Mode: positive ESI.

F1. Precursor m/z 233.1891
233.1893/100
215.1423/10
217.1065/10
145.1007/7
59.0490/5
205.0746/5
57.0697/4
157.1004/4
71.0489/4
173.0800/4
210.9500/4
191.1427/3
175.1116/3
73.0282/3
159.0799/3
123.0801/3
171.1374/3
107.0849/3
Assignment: Tentative composition C16H25O+. A better scan would help confirm this. Eluted at 29.2 min.
Peaks:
57.0697: C4H9+
59.0490: C3H7O+
71.0489: C4H7O+
107.0849: C8H11+
123.0801: C8H11O+
145.1007: C11H13+
175.1116: C12H15O+
191.1427: C13H19O+
233.1893: C16H25O+ (precursor)

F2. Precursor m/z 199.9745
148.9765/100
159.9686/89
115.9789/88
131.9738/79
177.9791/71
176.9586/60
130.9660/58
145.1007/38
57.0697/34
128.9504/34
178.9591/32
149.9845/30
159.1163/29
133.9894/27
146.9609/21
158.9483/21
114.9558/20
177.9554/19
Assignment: Likely inorganic or metal-containing ion. Eluted at 29.2 min.

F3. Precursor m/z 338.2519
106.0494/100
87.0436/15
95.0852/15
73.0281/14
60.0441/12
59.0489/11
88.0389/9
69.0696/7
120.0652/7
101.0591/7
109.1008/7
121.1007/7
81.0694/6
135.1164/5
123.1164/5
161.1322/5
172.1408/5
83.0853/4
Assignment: Tentative formulas, best first: C16H36NO6+ (94% of fragment height). If C16H36NO6+: peaks explained: 161.1322 C12H17+, 135.1164 C10H15+, 123.1164 C9H15+, 121.1007 C9H13+, 109.1008 C8H13+, 101.0591 C5H9O2+, 95.0852 C7H11+, 87.0436 C4H7O2+, 83.0853 C6H11+, 81.0694 C6H9+, 73.0281 C3H5O2+, 69.0696 C5H9+, 59.0489 C3H7O+. Eluted at 29.2 min.

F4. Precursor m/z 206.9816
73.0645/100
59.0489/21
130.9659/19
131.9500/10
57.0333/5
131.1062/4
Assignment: Unknown. Eluted at 29.2 min.

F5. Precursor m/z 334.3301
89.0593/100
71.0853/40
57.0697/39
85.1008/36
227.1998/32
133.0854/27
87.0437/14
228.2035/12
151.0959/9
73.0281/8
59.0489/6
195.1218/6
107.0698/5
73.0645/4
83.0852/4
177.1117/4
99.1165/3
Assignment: C19H44NO3+; most likely C19H40O3 as [M+NH4]+. No structure assigned. Eluted at 29.2 min.
Peaks:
57.0697: C4H9+
59.0489: C3H7O+
71.0853: C5H11+
73.0281: C3H5O2+
73.0645: C4H9O+
85.1008: C6H13+
87.0437: C4H7O2+
107.0698: C4H11O3+
Structure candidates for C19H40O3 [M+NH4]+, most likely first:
2-(2-pentadecoxyethoxy)ethanol, CCCCCCCCCCCCCCCOCCOCCO (46%)
none of these (54%)

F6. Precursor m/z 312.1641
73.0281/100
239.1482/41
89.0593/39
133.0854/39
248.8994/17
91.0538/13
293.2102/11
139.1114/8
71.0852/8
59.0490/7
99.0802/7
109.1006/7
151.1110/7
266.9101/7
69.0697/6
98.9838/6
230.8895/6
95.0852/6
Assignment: C12H26NO8+; most likely C12H22O8 as [M+NH4]+. No structure assigned. Eluted at 29.2 min.
Peaks:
59.0490: C3H7O+
69.0697: C5H9+
71.0852: C5H11+
73.0281: C3H5O2+
89.0593: C4H9O2+
91.0538: C7H7+
95.0852: C7H11+
99.0802: C6H11O+
109.1006: C8H13+
133.0854: C6H13O3+
139.1114: C9H15O+
151.1110: C10H15O+
239.1482: C10H23O6+
Structure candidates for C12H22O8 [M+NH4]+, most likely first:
O=COCCOCCOCCOCCOCCOC=O (in silico) (14%)
O=C(O)CCOCCOCCOCCOCCC(=O)O (7%)
none of these (79%)

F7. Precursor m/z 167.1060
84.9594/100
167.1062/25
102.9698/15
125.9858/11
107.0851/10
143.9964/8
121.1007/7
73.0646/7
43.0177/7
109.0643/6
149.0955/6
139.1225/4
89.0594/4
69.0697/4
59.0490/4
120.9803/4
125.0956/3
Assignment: Tentative composition C10H15O2+. Much of the strong signal is not assigned to this ion. Eluted at 29.2 min.

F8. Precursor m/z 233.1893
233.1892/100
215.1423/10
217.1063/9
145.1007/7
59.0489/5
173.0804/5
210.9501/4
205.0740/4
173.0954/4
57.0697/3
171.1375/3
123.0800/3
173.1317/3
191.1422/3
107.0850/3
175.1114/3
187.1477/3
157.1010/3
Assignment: Tentative composition C16H25O+. A better scan would help confirm this. Eluted at 29.2 min.
Peaks:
57.0697: C4H9+
59.0489: C3H7O+
107.0850: C8H11+
123.0800: C8H11O+
145.1007: C11H13+
173.1317: C13H17+
175.1114: C12H15O+
187.1477: C14H19+
191.1422: C13H19O+
233.1892: C16H25O+ (precursor)

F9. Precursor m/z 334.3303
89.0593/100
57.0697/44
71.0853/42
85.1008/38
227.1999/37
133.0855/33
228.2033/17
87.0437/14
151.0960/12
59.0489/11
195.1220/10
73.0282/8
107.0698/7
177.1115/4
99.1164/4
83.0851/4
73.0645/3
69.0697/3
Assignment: C19H44NO3+; most likely C19H40O3 as [M+NH4]+. No structure assigned. Eluted at 29.2 min.
Peaks:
57.0697: C4H9+
59.0489: C3H7O+
71.0853: C5H11+
73.0282: C3H5O2+
85.1008: C6H13+
87.0437: C4H7O2+
107.0698: C4H11O3+
Structure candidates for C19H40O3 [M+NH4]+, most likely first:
2-(2-pentadecoxyethoxy)ethanol, CCCCCCCCCCCCCCCOCCOCCO (46%)
none of these (54%)

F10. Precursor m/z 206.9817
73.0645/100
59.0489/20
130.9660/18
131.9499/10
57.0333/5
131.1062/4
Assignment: Unknown. Eluted at 29.2 min.

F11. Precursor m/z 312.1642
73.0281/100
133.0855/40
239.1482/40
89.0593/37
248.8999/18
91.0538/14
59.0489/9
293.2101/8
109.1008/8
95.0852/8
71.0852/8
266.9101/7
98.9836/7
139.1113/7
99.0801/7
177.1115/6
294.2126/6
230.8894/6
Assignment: C12H26NO8+; most likely C12H22O8 as [M+NH4]+. No structure assigned. Eluted at 29.3 min.
Peaks:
59.0489: C3H7O+
71.0852: C5H11+
73.0281: C3H5O2+
89.0593: C4H9O2+
91.0538: C7H7+
95.0852: C7H11+
99.0801: C6H11O+
109.1008: C8H13+
133.0855: C6H13O3+
139.1113: C9H15O+
177.1115: C8H17O4+
239.1482: C10H23O6+
Structure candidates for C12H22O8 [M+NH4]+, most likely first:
O=COCCOCCOCCOCCOCCOC=O (in silico) (14%)
O=C(O)CCOCCOCCOCCOCCC(=O)O (7%)
none of these (79%)

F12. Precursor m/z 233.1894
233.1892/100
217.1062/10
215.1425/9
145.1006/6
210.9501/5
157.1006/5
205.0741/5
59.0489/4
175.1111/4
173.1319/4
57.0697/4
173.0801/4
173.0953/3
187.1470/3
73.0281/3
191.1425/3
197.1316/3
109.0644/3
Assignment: Tentative composition C16H25O+. A better scan would help confirm this. Eluted at 29.3 min.
Peaks:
57.0697: C4H9+
59.0489: C3H7O+
109.0644: C7H9O+
145.1006: C11H13+
173.1319: C13H17+
175.1111: C12H15O+
187.1470: C14H19+
191.1425: C13H19O+
233.1892: C16H25O+ (precursor)

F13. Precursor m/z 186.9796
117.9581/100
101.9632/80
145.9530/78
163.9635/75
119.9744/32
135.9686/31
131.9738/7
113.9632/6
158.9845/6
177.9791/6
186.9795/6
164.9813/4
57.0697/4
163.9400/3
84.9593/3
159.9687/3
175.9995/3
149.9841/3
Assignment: Likely inorganic or metal-containing ion. Eluted at 29.3 min.

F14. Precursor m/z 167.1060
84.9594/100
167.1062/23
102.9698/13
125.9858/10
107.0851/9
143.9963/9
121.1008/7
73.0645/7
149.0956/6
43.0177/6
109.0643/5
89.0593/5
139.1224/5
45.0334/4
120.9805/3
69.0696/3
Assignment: Tentative composition C10H15O2+. Much of the strong signal is not assigned to this ion. Eluted at 29.3 min.

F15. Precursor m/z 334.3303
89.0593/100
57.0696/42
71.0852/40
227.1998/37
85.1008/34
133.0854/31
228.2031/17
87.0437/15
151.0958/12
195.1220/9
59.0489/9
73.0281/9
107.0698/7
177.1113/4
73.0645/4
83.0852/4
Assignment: C19H44NO3+; most likely C19H40O3 as [M+NH4]+. No structure assigned. Eluted at 29.3 min.
Peaks:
57.0696: C4H9+
59.0489: C3H7O+
71.0852: C5H11+
73.0281: C3H5O2+
73.0645: C4H9O+
85.1008: C6H13+
87.0437: C4H7O2+
107.0698: C4H11O3+
Structure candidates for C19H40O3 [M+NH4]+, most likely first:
2-(2-pentadecoxyethoxy)ethanol, CCCCCCCCCCCCCCCOCCOCCO (46%)
none of these (54%)

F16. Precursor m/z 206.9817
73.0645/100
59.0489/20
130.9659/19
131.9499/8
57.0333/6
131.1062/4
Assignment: Unknown. Eluted at 29.3 min.

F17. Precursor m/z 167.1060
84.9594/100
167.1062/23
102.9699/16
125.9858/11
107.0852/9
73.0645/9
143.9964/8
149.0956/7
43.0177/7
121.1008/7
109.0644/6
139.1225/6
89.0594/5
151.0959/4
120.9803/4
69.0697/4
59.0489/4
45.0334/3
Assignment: C10H15O2+; most likely C10H14O2 as [M+H]+. No structure assigned. Much of the strong signal is not assigned to this ion. Eluted at 29.3 min.

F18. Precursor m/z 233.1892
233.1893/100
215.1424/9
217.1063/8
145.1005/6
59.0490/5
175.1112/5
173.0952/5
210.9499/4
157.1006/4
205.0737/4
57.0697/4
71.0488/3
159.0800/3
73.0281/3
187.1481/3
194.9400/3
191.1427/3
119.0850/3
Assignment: Tentative composition C16H25O+. A better scan would help confirm this. Eluted at 29.3 min.
Peaks:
57.0697: C4H9+
59.0490: C3H7O+
71.0488: C4H7O+
119.0850: C9H11+
145.1005: C11H13+
175.1112: C12H15O+
187.1481: C14H19+
191.1427: C13H19O+
233.1893: C16H25O+ (precursor)

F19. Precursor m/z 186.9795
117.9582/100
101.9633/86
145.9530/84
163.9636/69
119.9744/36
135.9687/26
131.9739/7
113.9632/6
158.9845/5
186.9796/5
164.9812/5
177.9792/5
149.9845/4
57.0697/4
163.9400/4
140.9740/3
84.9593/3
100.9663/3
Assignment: Likely inorganic or metal-containing ion. Eluted at 29.3 min.

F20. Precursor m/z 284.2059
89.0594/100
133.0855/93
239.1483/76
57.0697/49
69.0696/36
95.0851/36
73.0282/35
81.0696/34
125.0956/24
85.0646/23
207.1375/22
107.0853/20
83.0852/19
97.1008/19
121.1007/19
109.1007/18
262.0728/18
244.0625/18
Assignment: Tentative composition C12H30NO6+. The call may need more than this one scan. Eluted at 29.3 min.
Peaks:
57.0697: C4H9+
69.0696: C5H9+
73.0282: C3H5O2+
81.0696: C6H9+
83.0852: C6H11+
85.0646: C5H9O+
89.0594: C4H9O2+
95.0851: C7H11+
97.1008: C7H13+
107.0853: C8H11+
109.1007: C8H13+
121.1007: C9H13+
125.0956: C8H13O+
133.0855: C6H13O3+
239.1483: C10H23O6+

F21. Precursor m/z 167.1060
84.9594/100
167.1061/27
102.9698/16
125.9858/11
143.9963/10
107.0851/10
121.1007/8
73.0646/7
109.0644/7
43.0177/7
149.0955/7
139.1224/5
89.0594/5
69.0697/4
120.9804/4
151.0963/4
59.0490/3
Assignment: Tentative composition C10H15O2+. Much of the strong signal is not assigned to this ion. Eluted at 29.3 min.

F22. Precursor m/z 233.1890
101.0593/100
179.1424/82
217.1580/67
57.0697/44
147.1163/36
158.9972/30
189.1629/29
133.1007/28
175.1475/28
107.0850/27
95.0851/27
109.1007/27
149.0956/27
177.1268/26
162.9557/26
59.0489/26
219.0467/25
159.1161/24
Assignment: Tentative composition C16H25O+. Eluted at 29.3 min.
Peaks:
57.0697: C4H9+
59.0489: C3H7O+
95.0851: C7H11+
107.0850: C8H11+
109.1007: C8H13+
133.1007: C10H13+
147.1163: C11H15+
149.0956: C10H13O+
159.1161: C12H15+
175.1475: C13H19+
177.1268: C12H17O+
179.1424: C12H19O+
189.1629: C14H21+
217.1580: C15H21O+

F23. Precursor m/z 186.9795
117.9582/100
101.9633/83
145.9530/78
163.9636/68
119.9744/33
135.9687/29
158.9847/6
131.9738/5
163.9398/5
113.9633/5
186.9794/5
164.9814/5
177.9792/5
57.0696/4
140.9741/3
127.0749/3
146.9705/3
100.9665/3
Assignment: Likely inorganic or metal-containing ion. Eluted at 29.3 min.

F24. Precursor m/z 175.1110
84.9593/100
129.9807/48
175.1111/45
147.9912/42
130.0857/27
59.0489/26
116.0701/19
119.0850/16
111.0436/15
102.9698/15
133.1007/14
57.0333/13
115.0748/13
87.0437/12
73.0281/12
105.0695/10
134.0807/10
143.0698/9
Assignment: Tentative composition C12H15O+. Possibly formed in the source. Much of the strong signal is not assigned to this ion. Eluted at 29.3 min.

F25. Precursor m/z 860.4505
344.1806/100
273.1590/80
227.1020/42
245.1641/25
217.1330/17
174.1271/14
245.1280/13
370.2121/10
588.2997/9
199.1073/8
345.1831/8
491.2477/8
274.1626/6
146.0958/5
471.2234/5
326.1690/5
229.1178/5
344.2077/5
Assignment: By mass alone: 174.1271 C12H16N+, 146.0958 C10H12N+. Eluted at 29.3 min.

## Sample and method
Species: Archangium primigenium
MS platform: Orbitrap Fusion
Method: Orbitrap Fusion
Title: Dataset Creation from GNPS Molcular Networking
Keywords: Archangium
MassIVE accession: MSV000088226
